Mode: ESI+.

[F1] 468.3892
451.362/16 C24H51O7+; 283.175/18 C12H27O7+; 177.112/18; 133.086/59; 111.117/6 C8H15+; 99.117/7 C7H15+; 89.060/100; 85.101/32 C6H13+; 71.086/43 C5H11+; 57.070/45 C4H9+
Result: [M+NH4]+ of C24H50O7; a weak lead is Hexaethylene glycol monododecyl ether, CCCCCCCCCCCCOCCOCCOCCOCCOCCOCCO or something close to it. Class: Organooxygen compounds. (p = 0.57). tR 6.8 min.
Structure candidates for C24H50O7 [M+NH4]+, most likely first: Hexaethylene glycol monododecyl ether, CCCCCCCCCCCCOCCOCCOCCOCCOCCOCCO: 0.57 | other: 0.43

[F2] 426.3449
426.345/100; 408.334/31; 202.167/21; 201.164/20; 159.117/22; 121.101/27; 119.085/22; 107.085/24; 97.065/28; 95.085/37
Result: The ion is C29H45O2+. The selected precursor is its M+1 isotope peak. (p = 0.91). tR 6.8 min.

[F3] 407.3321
407.330/100 C29H43O+ (precursor); 201.164/60 C15H21+; 199.148/31 C15H19+; 187.148/37 C14H19+; 159.117/34 C12H15+; 133.086/31; 95.085/42 C7H11+; 89.060/58; 71.086/33 C5H11+; 57.070/38 C4H9+
Result: Tentative composition C29H43O+. Another ion of the same compound would help confirm this. (p = 0.68). tR 6.8 min.

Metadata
Source given for the study: environmental samples
MS platform: Q Exactive
Method: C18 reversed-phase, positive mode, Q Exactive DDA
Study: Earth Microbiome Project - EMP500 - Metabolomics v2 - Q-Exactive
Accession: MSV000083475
